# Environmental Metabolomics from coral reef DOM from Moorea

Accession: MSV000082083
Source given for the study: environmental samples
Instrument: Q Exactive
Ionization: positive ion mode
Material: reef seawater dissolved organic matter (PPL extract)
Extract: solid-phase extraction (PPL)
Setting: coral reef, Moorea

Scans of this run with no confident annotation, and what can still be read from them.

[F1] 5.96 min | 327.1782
327.176: 100 C15H28NaO6+ precursor / 249.112: 9 / 245.134: 12 / 227.122: 24 / 217.123: 8 C14H17O2+ / 203.106: 9 C13H15O2+ / 200.074: 26 / 189.091: 9 C12H13O2+ / 187.127: 25 / 182.063: 9 / 161.096: 9 C11H13O+ / 153.139: 12 / 141.091: 76 C8H13O2+ / 133.101: 8 C10H13+ / 123.080: 25 C8H11O+ / 109.065: 7 C7H9O+ / 105.048: 37 / 99.044: 59 C5H7O2+ / 97.065: 13 C6H9O+ / 95.086: 19 C7H11+ / 88.022: 35 / 81.070: 11 C6H9+
Call: C15H28NaO6+; most likely C15H28O6 as [M+Na]+. No structure assigned. Another ion of the same compound would help confirm this. (p = 0.87)

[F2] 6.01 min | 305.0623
287.164: 8 / 287.128: 7 / 273.087: 14 / 259.132: 7 / 257.059: 100 C10H13N2O4S+ / 255.077: 12 / 251.164: 33 / 237.149: 8 / 219.138: 16 / 211.072: 7 C9H11N2O4+ / 199.112: 7 / 191.143: 28 / 177.127: 9 / 159.117: 7 / 156.066: 7 C7H10NO3+ / 151.112: 7 C10H15O+ / 144.066: 20 C6H10NO3+ / 142.032: 8 C6H8NOS+ / 140.017: 23 C6H6NOS+ / 112.039: 16 C5H6NO2+ / 93.070: 7 C7H9+ / 84.045: 7 C4H6NO+
Call: Tentative composition C11H17N2O4S2+. A better scan would help confirm this. (p = 0.89)

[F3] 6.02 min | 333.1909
315.159: 43 / 287.165: 31 / 287.084: 66 / 274.201: 24 / 269.154: 26 / 265.144: 56 C15H21O4+ / 251.126: 27 / 233.117: 100 C14H17O3+ / 217.086: 28 C13H13O3+ / 215.143: 25 C15H19O+ / 215.108: 31 C14H15O2+ / 205.123: 27 C13H17O2+ / 187.112: 29 C13H15O+ / 171.117: 26 C13H15+ / 169.101: 27 C13H13+ / 159.081: 24 C11H11O+ / 157.101: 27 C12H13+ / 147.117: 24 C11H15+ / 145.101: 31 C11H13+ / 129.055: 28 C6H9O3+ / 119.086: 38 C9H11+ / 111.081: 30 C7H11O+
Call: C16H29O7+; most likely C16H28O7 as [M+H]+. No structure assigned. A better scan would help confirm this. (p = 0.92)

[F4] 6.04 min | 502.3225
449.181: 21 / 447.345: 14 / 403.176: 13 / 375.144: 12 / 371.150: 12 / 329.139: 13 / 225.093: 18 / 177.113: 13 C8H17O4+ / 145.102: 12 C11H13+ / 135.081: 14 C9H11O+ / 133.086: 63 C6H13O3+ / 131.071: 12 C6H11O3+ / 127.075: 37 C7H11O2+ / 119.086: 12 C9H11+ / 117.055: 20 C5H9O3+ / 115.076: 46 C6H11O2+ / 109.065: 15 C7H9O+ / 101.060: 13 C5H9O2+ / 99.044: 15 C5H7O2+ / 95.049: 18 C6H7O+ / 89.060: 100 C4H9O2+ / 87.044: 29 C4H7O2+
Call: C22H48NO11+; most likely C22H44O11 as [M+NH4]+. No structure assigned. A better scan would help confirm this. (p = 0.93)

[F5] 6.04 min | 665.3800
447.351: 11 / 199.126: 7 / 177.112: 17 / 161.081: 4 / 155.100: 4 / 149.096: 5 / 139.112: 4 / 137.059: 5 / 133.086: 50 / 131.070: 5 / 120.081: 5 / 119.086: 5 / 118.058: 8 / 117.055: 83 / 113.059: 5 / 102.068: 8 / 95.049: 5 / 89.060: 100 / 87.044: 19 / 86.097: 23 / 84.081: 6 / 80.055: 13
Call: Tentative composition C28H58NO16+. What was isolated is the M+1 isotope of that ion. (p = 0.56)

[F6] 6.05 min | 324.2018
307.154: 9 / 307.117: 3 / 306.173: 3 / 306.136: 5 / 292.155: 3 / 292.119: 3 / 289.143: 7 / 283.152: 2 / 261.149: 4 / 243.138: 3 / 207.159: 3 / 189.149: 13 C10H21O3+ / 159.065: 100 C7H11O4+ / 155.107: 16 C9H15O2+ / 141.055: 4 C7H9O3+ / 131.107: 62 C7H15O2+ / 117.091: 3 / 117.055: 5 C5H9O3+ / 115.075: 4 C6H11O2+ / 105.070: 2 / 101.023: 27 C4H5O3+ / 88.022: 3
Call: Tentative composition C14H30NO7+. (p = 0.56)

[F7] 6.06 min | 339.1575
321.170: 29 / 321.134: 26 / 289.118: 28 / 271.110: 72 / 253.100: 42 / 249.149: 23 C15H21O3+ / 235.133: 50 C14H19O3+ / 217.123: 69 C14H17O2+ / 189.128: 31 C13H17O+ / 175.112: 29 C12H15O+ / 171.117: 26 C13H15+ / 165.091: 100 C10H13O2+ / 145.101: 24 C11H13+ / 137.096: 26 C9H13O+ / 133.065: 25 C9H9O+ / 125.060: 25 C7H9O2+ / 123.081: 39 C8H11O+ / 121.065: 31 C8H9O+ / 111.044: 29 C6H7O2+ / 109.065: 49 C7H9O+ / 105.070: 29 C8H9+ / 81.070: 39 C6H9+
Call: Tentative composition C19H24NaO4+. Another ion of the same compound would help confirm this. (p = 0.79)

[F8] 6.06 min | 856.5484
613.514: 2 / 587.221: 2 / 405.695: 2 / 239.146: 2 / 177.112: 24 C8H17O4+ / 175.097: 3 / 143.107: 3 / 133.086: 73 C6H13O3+ / 131.071: 4 C6H11O3+ / 120.081: 2 / 113.096: 3 / 99.081: 10 C6H11O+ / 99.044: 2 / 93.071: 2 / 89.060: 100 C4H9O2+ / 87.044: 19 C4H7O2+ / 86.097: 4 / 85.065: 2 / 84.081: 3 / 81.070: 3
Call: Tentative composition C38H82NO19+. (p = 0.66).
Possible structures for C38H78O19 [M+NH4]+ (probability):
  CCC(CO)(COCCOCCOCCOCCOCCOCCOCCOCCO)COCCOCCOCCOCCOCCOCCOCCOCCO (in silico) (0.08)
  OCCOCCOCCOCCOCCOCCOCCOCCOCCCCOCCOCCOCCOCCOCCOCCOCCOCCOCCO (0.04)
  other (0.88)

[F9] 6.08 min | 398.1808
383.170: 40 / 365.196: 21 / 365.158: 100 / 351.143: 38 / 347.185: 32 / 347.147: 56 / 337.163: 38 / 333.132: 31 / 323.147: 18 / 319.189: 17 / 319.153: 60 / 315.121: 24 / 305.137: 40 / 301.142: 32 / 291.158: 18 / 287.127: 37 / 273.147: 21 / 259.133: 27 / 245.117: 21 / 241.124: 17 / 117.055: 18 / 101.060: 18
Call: C19H28NO8+; most likely C19H24O8 as [M+NH4]+. No structure assigned.

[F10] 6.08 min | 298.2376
298.238: 98 C17H32NO3+ precursor / 281.139: 4 / 281.103: 3 / 280.227: 6 C17H30NO2+ / 266.141: 2 / 263.128: 3 / 262.217: 5 C17H28NO+ / 164.143: 2 / 162.128: 2 / 136.062: 4 / 133.086: 14 / 112.112: 100 C7H14N+ / 111.080: 2 / 89.060: 10
Call: Tentative composition C17H32NO3+. (p = 0.64)

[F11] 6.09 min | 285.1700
267.159: 23 C15H23O4+ / 249.148: 21 C15H21O3+ / 227.128: 40 C12H19O4+ / 221.154: 10 C14H21O2+ / 212.110: 10 / 211.097: 76 C11H15O4+ / 203.143: 24 C14H19O+ / 203.122: 20 / 193.086: 44 / 165.091: 72 C10H13O2+ / 163.112: 13 C11H15O+ / 147.081: 17 C10H11O+ / 137.133: 86 C10H17+ / 133.079: 27 / 130.032: 100 / 123.081: 18 C8H11O+ / 119.086: 10 C9H11+ / 116.053: 15 / 99.092: 48 / 95.086: 19 C7H11+ / 83.086: 14 C6H11+ / 81.070: 16 C6H9+
Call: C15H25O5+; most likely C15H24O5 as [M+H]+. No structure assigned. (p = 0.88)

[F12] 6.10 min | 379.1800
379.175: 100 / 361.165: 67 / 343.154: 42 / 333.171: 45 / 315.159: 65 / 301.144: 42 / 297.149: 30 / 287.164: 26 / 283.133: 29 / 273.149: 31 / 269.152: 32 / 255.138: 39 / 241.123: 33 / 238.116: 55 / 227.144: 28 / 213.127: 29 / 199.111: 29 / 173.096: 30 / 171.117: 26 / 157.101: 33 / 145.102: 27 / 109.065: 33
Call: Likely calcium adduct ion: CaC16H34NO4Cl+. (p = 0.52)

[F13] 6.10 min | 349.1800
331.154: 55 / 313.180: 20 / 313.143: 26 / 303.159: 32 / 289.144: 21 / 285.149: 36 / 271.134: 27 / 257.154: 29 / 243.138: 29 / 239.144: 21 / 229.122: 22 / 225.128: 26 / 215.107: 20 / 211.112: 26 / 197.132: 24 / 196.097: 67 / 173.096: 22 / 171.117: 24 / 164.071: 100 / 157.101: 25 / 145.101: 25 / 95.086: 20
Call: Precursor loses C6H6 to 271.134. Low-mass fragments fit 171.117 C13H15+, 157.101 C12H13+, 145.101 C11H13+, 95.086 C7H11+. No formula scored well. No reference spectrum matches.

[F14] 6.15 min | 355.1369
355.137: 100 C15H24NaO8+ precursor / 338.166: 1 / 337.165: 1 / 320.157: 1 / 319.154: 1 / 273.148: 1 / 259.132: 1 / 231.137: 1 / 227.089: 2 C9H16NaO5+ / 209.079: 18 C9H14NaO4+ / 187.097: 18 C9H15O4+ / 173.097: 1 / 169.086: 1 / 169.047: 26 C6H10NaO4+ / 147.080: 1 C10H11O+ / 129.055: 3 C6H9O3+ / 123.081: 1 C8H11O+ / 119.086: 1 C9H11+ / 111.044: 6 C6H7O2+ / 107.085: 1 / 101.060: 3 C5H9O2+ / 83.049: 1 C5H7O+
Call: [M+Na]+ of C15H24O8; a weak lead is 6-[2-(5-carboxypentanoyloxy)propoxy]-6-oxohexanoic acid, CC(COC(=O)CCCCC(=O)O)OC(=O)CCCCC(=O)O or something close to it. (p = 0.50).
Possible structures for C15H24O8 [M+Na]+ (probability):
  6-[2-(5-carboxypentanoyloxy)propoxy]-6-oxohexanoic acid, CC(COC(=O)CCCCC(=O)O)OC(=O)CCCCC(=O)O (0.33)
  6-[3-(5-carboxypentanoyloxy)propoxy]-6-oxohexanoic acid, O=C(O)CCCCC(=O)OCCCOC(=O)CCCCC(=O)O (0.05)
  other (0.62)

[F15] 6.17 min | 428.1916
411.161: 61 / 393.193: 60 / 393.153: 100 / 379.137: 55 / 375.181: 69 / 375.143: 66 / 365.159: 61 C19H25O7+ / 361.164: 34 / 361.128: 38 C19H21O7+ / 351.144: 34 C18H23O7+ / 347.186: 42 / 347.148: 66 C19H23O6+ / 333.170: 37 C19H25O5+ / 333.133: 55 C18H21O6+ / 329.170: 38 / 329.142: 37 / 315.159: 42 C19H23O4+ / 315.123: 44 C18H19O5+ / 305.138: 35 C17H21O5+ / 301.143: 39 C18H21O4+ / 287.128: 39 C17H19O4+ / 89.060: 40 C4H9O2+
Call: C20H30NO9+; most likely C20H26O9 as [M+NH4]+. No structure assigned. (p = 0.95)
